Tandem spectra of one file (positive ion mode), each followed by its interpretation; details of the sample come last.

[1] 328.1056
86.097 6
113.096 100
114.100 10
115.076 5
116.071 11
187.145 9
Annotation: Tentative formulas, best first: C14H19ClN3O4+, score 0.11. Fragments with one fitting formula: 116.071 C5H10NO2+, 113.096 C7H13O+, 86.097 C5H12N+. RT 103 s.

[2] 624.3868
86.045 4
90.977 5
101.024 5 C4H5O3+
152.995 11 C3H6O5P+
162.979 12 C4H4O5P+
180.990 90 C4H6O6P+
219.005 12 C7H8O6P+
235.000 30 C7H8O7P+
237.053 18 C8H14O6P+
244.985 16 C8H6O7P+
262.995 100 C8H8O8P+
263.998 10
292.279 6
293.115 8 C12H22O6P+
294.121 6
319.059 17 C12H16O8P+
358.051 6
375.121 14
376.127 8
393.132 9
439.207 6
449.193 23
505.254 8
591.904 6
Annotation: Ion formula probably C30H59NO10P+. (p = 0.67). RT 405 s.

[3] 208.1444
70.065 15 C4H8N+
83.061 9 C4H7N2+
84.045 9 C4H6NO+
84.960 13
87.044 16
89.060 12
109.065 8 C7H9O+
120.081 12 C8H10N+
121.065 9 C8H9O+
123.081 9 C8H11O+
136.076 10 C8H10NO+
148.112 14 C10H14N+
149.107 9 C9H13N2+
151.075 9
156.975 12
162.055 15
163.112 8
163.123 44 C10H15N2+
166.086 17
167.082 8
181.097 21
184.970 25
191.118 100 C11H15N2O+
192.102 22
192.122 11
202.980 10
204.969 10
208.145 35 C11H18N3O+ (precursor)
Annotation: Ion formula probably C11H18N3O+. This spectrum alone may not be enough to confirm it. (p = 0.82). RT 67 s.

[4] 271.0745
68.050 7 C4H6N+
72.081 6 C4H10N+
73.051 6
84.960 27
86.096 14 C5H12N+
105.070 8 C8H9+
126.037 24 C6H8NS+
128.107 10
129.107 5
138.037 13 C7H8NS+
174.900 10
176.907 6
183.059 14 C8H11N2OS+
192.911 13
203.036 8
225.069 37 C10H13N2O2S+
226.072 10
243.080 100 C10H15N2O3S+
244.083 13
248.901 11
253.155 8
261.226 7
266.911 7
271.075 14 C11H15N2O4S+ (precursor)
Annotation: Ion formula probably C11H15N2O4S+. (p = 0.89). RT 97 s.

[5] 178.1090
68.050 7 C4H6N+
73.029 15
88.022 21
95.060 28 C5H7N2+
96.056 9 C4H6N3+
96.938 6
97.076 10 C5H9N2+
98.961 7
102.948 9
105.034 7
110.072 13 C5H8N3+
113.964 10
116.972 27
119.049 8
126.973 6
132.081 10
132.959 7
134.071 6 C7H8N3+
136.087 34 C7H10N3+
137.083 100 C6H9N4+
137.965 20
138.086 10
138.103 11 C7H12N3+
139.989 15
155.975 33
161.082 15 C8H9N4+
162.103 7
178.109 39 C8H12N5+ (precursor)
Annotation: Composition C8H12N5+; not identified further. A better scan would help confirm this. (p = 0.91). RT 499 s.

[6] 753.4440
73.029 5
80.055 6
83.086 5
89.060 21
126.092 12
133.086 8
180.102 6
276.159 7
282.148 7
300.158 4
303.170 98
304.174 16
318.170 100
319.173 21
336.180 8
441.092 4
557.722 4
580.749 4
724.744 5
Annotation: Fragments with one fitting formula: 133.086 C6H13O3+, 126.092 C7H12NO+, 89.060 C4H9O2+, 83.086 C6H11+, 73.029 C3H5O2+. RT 247 s.

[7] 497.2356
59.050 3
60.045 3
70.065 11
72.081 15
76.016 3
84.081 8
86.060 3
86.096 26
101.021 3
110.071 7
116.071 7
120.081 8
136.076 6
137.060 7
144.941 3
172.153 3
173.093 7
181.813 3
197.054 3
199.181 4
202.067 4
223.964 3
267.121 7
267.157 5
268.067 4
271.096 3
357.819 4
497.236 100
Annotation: Fragments with one fitting formula: 173.093 C7H13N2O3+, 136.076 C8H10NO+, 120.081 C8H10N+, 116.071 C5H10NO2+, 110.071 C5H8N3+, 86.096 C5H12N+, 86.060 C4H8NO+, 84.081 C5H10N+, 72.081 C4H10N+, 70.065 C4H8N+, 60.045 C2H6NO+, 59.050 C3H7O+. RT 157 s.

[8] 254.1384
51.022 14 C4H3+
57.070 16 C4H9+
61.985 16
70.065 32 C4H8N+
72.081 21 C4H10N+
84.081 29 C5H10N+
87.044 37 C4H7O2+
91.889 31
98.060 25 C5H8NO+
101.060 31 C5H9O2+
111.045 18 C6H7O2+
133.086 19 C6H13O3+
136.076 49 C8H10NO+
138.055 21 C7H8NO2+
148.112 19 C10H14N+
154.087 27 C8H12NO2+
167.086 71
213.923 30
237.111 18
237.160 38
238.107 33 C12H16NO4+
254.138 100 C13H20NO4+ (precursor)
Annotation: Likely formula C13H19NO4 ([M+H]+, ion C13H20NO4+). A better scan would help confirm this. (p = 0.75). RT 92 s.
Ranked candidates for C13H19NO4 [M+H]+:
  2-(dimethylamino)ethyl 2-(4-methoxyphenoxy)acetate, COc1ccc(OCC(=O)OCCN(C)C)cc1, p=17%
  other, p=83%

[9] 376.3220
67.055 20 C5H7+
81.070 54 C6H9+
83.086 18 C6H11+
93.070 14 C7H9+
95.086 55 C7H11+
97.065 22 C6H9O+
99.044 13 C5H7O2+
107.086 24 C8H11+
109.101 45 C8H13+
119.086 15 C9H11+
121.101 30 C9H13+
125.097 17 C8H13O+
133.102 18 C10H13+
135.117 49 C10H15+
141.091 18 C8H13O2+
149.060 81 C9H9O2+
149.096 14 C10H13O+
149.133 53 C11H17+
151.112 20 C10H15O+
153.091 17 C9H13O2+
155.107 23 C9H15O2+
163.148 24 C12H19+
167.107 13 C10H15O2+
177.164 20 C13H21+
195.139 19 C12H19O2+
215.128 14
359.295 53 C24H39O2+
376.321 100 C24H42NO2+ (precursor)
Annotation: Likely formula C24H41NO2 ([M+H]+, ion C24H42NO2+). Class: Steroids and steroid derivatives. A better scan would help confirm this. (p = 0.76). RT 255 s.
Ranked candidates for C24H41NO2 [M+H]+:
  CC(CCC(=O)O)C1CCC2C3CCC4CC(N)CCC4(C)C3CCC12C (in silico), p=9%
  CC(CCC(=O)O)C1C(N)CC2C3CCC4CCCCC4(C)C3CCC21C, p=3%
  CC(C(N)CC(=O)O)C1CCC2C3CCC4CCCCC4(C)C3CCC12C, p=3%
  other, p=85%

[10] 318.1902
54.071 17
59.049 17 C3H7O+
63.045 17 C2H7O2+
82.945 49
90.977 56
97.065 100 C6H9O+
99.044 52 C5H7O2+
101.060 54 C5H9O2+
109.065 28 C7H9O+
115.076 45 C6H11O2+
123.081 53 C8H11O+
124.842 21
133.884 21
142.944 22
182.895 55
215.077 20
Annotation: Likely formula C15H24O6 ([M+NH4]+, ion C15H28NO6+). A better scan would help confirm this. (p = 0.78). RT 436 s.

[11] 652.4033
58.042 11
59.050 6 C3H7O+
73.029 34 C3H5O2+
73.065 12 C4H9O+
80.055 12
83.086 5 C6H11+
87.044 33 C4H7O2+
89.060 100
90.063 5
91.889 9
102.068 19
113.060 6 C6H9O2+
115.899 4
124.081 6
129.091 8 C7H13O2+
133.086 52
155.099 4
168.102 5 C9H14NO2+
177.112 21
180.102 11 C10H14NO2+
195.099 4
199.126 9
202.169 5
238.107 13 C12H16NO4+
496.180 5
553.636 5
Annotation: Ion formula probably C35H58NO10+. This spectrum alone may not be enough to confirm it. (p = 0.63). RT 250 s.

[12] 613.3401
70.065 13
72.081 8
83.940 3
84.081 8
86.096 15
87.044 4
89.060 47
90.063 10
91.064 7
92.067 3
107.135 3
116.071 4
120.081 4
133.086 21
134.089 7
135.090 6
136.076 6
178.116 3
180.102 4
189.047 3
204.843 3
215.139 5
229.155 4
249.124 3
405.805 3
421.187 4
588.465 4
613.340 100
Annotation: Fragments with one fitting formula: 136.076 C8H10NO+, 133.086 C6H13O3+, 120.081 C8H10N+, 116.071 C5H10NO2+, 89.060 C4H9O2+, 87.044 C4H7O2+, 86.096 C5H12N+, 84.081 C5H10N+, 72.081 C4H10N+, 70.065 C4H8N+. RT 168 s.

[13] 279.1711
86.096 6 C5H12N+
107.049 8 C7H7O+
120.081 100 C8H10N+
121.084 9
Annotation: Tentatively H-Phe-Leu-OH, CC(C)CC(NC(=O)C(N)Cc1ccccc1)C(=O)O or a related isomer (C15H22N2O3, [M+H]+). (p = 0.52). RT 183 s.

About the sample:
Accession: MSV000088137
